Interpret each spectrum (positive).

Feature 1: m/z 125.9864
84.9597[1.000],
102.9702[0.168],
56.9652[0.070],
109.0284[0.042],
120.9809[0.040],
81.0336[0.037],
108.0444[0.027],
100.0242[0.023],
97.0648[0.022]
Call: Reads as calcium adduct ion (CaC3H4NO2+). Estimated probability 0.65. tR 0.4 min.

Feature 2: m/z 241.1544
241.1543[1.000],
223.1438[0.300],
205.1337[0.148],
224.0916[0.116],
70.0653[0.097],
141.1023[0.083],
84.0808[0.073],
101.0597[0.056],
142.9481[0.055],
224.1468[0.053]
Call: C12H21N2O3+; most likely C12H20N2O3 as [M+H]+. No structure assigned. Estimated probability 0.72. tR 0.4 min.
Fragment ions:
  m/z 70.0653 C4H8N+
  m/z 84.0808 C5H10N+
  m/z 101.0597 C5H9O2+
  m/z 141.1023 C7H13N2O+
  m/z 205.1337 C12H17N2O+ (2 H2O lost)
  m/z 223.1438 C12H19N2O2+ (H2O lost)
  m/z 241.1543 C12H21N2O3+ (precursor)
Structure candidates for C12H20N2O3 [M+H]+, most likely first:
  6-amino-2-(hex-5-ynoylamino)hexanoic acid, C#CCCCC(=O)NC(CCCCN)C(=O)O: 8%
  O=C(O)CCCCC1CCC2NC(=O)NC2C1: 6%
  none of these: 86%

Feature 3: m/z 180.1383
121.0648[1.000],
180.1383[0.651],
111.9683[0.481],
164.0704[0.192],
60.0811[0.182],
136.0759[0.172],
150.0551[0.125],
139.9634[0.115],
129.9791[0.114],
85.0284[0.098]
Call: C11H18NO+; most likely C11H18NO as [M]+. No structure assigned. Estimated probability 0.76. tR 0.4 min.
Fragment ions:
  m/z 60.0811 C3H10N+
  m/z 121.0648 C8H9O+ (C3H9N lost)
  m/z 136.0759 C8H10NO+ (C3H8 lost)
  m/z 180.1383 C11H18NO+ (precursor)
Structure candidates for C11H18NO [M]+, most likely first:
  Candicine, C[N+](C)(C)CCc1ccc(O)cc1: 25%
  none of these: 75%

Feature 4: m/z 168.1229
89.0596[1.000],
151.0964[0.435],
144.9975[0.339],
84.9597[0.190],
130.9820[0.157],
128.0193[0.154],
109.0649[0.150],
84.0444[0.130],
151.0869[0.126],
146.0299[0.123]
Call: Tentatively Triethylene glycol, OCCOCCOCCO (C6H14O4, [M+NH4]+). Estimated probability 0.69. tR 0.4 min.
Fragment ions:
  m/z 89.0596 C4H9O2+ (C2H9NO2 lost)
  m/z 151.0964 C6H15O4+ (NH3 lost)
Structure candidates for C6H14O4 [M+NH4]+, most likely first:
  Triethylene glycol, OCCOCCOCCO: 69%
  none of these: 31%

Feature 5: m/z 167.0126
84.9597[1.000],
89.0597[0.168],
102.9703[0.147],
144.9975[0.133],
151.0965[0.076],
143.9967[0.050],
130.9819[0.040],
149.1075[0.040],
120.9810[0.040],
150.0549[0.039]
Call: Reads as inorganic or metal-containing ion. Estimated probability 0.80. tR 0.4 min.

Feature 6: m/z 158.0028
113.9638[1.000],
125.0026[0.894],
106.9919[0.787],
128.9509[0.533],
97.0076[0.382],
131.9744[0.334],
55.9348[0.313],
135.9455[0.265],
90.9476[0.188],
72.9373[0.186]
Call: Reads as inorganic or metal-containing ion. Estimated probability 0.80. tR 0.4 min.

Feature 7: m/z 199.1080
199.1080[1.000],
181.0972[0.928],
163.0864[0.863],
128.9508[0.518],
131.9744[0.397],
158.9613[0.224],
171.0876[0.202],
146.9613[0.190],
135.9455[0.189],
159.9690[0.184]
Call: Ion formula probably C9H15N2O3+. tR 0.4 min.

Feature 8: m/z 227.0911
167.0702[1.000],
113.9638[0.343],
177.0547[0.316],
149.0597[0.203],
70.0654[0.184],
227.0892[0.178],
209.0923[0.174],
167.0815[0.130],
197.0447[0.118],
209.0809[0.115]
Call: Neutral losses: H2O to 209.0809, C2H4O2 to 167.0702. Small ions: 167.0815 C8H11N2O2+, 70.0654 C4H8N+. No confident formula. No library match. tR 0.5 min.

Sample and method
Source: Homo sapiens
Mass spectrometer: Q Exactive
Study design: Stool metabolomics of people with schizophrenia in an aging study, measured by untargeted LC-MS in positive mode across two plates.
Material: stool
Clinical group: schizophrenia
Method: positive mode, Q Exactive
Dataset: Schizophrenia and aging study
MassIVE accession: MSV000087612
